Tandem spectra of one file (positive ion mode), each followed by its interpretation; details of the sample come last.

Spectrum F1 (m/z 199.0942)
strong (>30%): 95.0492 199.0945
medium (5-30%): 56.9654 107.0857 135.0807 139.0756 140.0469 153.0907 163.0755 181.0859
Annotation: Best ion formula, uncertain: C8H16NaO4+. This ion alone may not settle the call. RT 0.9 min.

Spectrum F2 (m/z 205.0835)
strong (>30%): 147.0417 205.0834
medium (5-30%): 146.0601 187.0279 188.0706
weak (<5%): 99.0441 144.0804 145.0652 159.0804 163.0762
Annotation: Best ion formula, uncertain: C10H14NaO3+. A better scan would help confirm this. RT 0.9 min.
Peaks:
  205.0834 C10H14NaO3+ precursor
  147.0417 C7H8NaO2+
  145.0652 C10H9O+

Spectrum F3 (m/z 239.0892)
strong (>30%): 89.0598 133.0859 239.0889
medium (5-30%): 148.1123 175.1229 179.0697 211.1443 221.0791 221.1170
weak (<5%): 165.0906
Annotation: C10H16NaO5+; most likely C10H16O5 as [M+Na]+. No structure assigned. RT 1.0 min.
Peaks:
  239.0889 C10H16NaO5+ precursor
  221.0791 C10H14NaO4+
  179.0697 C10H11O3+
  165.0906 C10H13O2+
  133.0859 C6H13O3+
  89.0598 C4H9O2+

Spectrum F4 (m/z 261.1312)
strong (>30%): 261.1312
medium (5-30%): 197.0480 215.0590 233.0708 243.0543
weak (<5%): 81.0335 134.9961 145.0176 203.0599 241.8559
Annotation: Best ion formula, uncertain: C10H22NaO6+. This ion alone may not settle the call. RT 1.0 min.

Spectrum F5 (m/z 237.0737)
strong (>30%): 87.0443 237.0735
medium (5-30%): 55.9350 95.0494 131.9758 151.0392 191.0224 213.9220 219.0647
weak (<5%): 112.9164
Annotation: Best ion formula, uncertain: C10H14NaO5+. This ion alone may not settle the call. RT 1.0 min.
Peaks:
  237.0735 C10H14NaO5+ precursor
  151.0392 C8H7O3+
  95.0494 C6H7O+
  87.0443 C4H7O2+

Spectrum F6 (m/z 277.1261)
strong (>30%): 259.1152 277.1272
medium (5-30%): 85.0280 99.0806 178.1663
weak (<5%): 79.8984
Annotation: Best ion formula, uncertain: C10H22NaO7+. RT 1.1 min.
Possible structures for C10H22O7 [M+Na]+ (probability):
  Dipentaerythritol, OCC(CO)(CO)COCC(CO)(CO)CO (0.12)
  other (0.88)
Peaks:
  277.1272 C10H22NaO7+ precursor
  259.1152 C10H20NaO6+
  99.0806 C6H11O+
  85.0280 C4H5O2+

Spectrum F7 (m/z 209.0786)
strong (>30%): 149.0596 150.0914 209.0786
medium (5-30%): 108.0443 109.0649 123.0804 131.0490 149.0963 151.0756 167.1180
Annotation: Best ion formula, uncertain: C9H14NaO4+. A better scan would help confirm this. RT 1.1 min.

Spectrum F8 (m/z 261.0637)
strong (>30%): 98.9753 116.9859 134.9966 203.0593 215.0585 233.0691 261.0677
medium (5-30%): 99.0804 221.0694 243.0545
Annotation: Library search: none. No confident formula. Mass differences fit CO to 233.0691, CH2O2 to 215.0585. By mass alone: 99.0804 C6H11O+. RT 1.1 min.

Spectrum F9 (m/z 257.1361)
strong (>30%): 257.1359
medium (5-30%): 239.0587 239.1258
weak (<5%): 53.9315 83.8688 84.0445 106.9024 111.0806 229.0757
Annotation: Tentatively Decarbamoylsaxitoxin, NC1=NC23C(N1)C(CO)N=C(N)N2CCC3(O)O (C9H16N6O3, [M+H]+). A better scan would help confirm this. RT 1.1 min.
Possible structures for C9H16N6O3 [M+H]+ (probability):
  Decarbamoylsaxitoxin, NC1=NC23C(N1)C(CO)N=C(N)N2CCC3(O)O (0.64)
  other (0.36)
Peaks:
  257.1359 C9H17N6O3+ precursor
  239.1258 C9H15N6O2+
  84.0445 C4H6NO+

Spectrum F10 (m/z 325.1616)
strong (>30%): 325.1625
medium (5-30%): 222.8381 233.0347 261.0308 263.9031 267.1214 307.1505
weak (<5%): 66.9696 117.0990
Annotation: Composition C15H26NaO6+; not identified further. A better scan would help confirm this. RT 1.2 min.

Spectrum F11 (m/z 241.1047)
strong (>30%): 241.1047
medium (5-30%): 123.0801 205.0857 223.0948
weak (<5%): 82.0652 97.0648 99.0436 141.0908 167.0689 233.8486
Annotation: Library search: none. No confident formula. Mass differences fit H2O to 223.0948. By mass alone: 141.0908 C8H13O2+, 97.0648 C6H9O+, 82.0652 C5H8N+. RT 1.2 min.

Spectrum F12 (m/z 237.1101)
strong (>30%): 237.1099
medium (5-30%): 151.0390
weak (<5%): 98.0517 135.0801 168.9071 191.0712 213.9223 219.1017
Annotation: Best ion formula, uncertain: C11H18NaO4+. A better scan would help confirm this. RT 1.2 min.

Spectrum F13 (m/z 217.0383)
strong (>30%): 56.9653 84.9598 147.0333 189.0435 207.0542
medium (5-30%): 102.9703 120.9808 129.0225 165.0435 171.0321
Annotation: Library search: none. No confident formula. Mass differences fit CO to 189.0435, CH2O2 to 171.0321. RT 1.2 min.

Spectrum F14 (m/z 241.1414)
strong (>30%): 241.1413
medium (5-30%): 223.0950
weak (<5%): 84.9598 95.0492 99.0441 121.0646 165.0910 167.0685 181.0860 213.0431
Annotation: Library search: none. No confident formula. By mass alone: 121.0646 C8H9O+. RT 1.3 min.

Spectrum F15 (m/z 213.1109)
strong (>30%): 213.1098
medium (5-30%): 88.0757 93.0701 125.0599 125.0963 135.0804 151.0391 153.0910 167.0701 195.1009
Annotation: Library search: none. No confident formula. Mass differences fit H2O to 195.1009, C2H6O to 167.0701, C2H4O2 to 153.0910. By mass alone: 135.0804 C9H11O+, 125.0963 C8H13O+, 125.0599 C7H9O2+, 93.0701 C7H9+, 88.0757 C4H10NO+. RT 1.4 min.

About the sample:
Organism: Homo sapiens
Instrument: Q Exactive
Study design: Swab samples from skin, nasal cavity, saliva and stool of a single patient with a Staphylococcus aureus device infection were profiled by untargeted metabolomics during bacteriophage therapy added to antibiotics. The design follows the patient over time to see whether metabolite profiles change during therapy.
This injection: material: feces swab; treatment: bacteriophage therapy with antibiotics; clinical group: Staphylococcus aureus device infection; time: day 8; method: C18 reverse phase, positive ESI, Q Exactive; extract: ethanol-water (9:1)
Title: Bacteriophage
MassIVE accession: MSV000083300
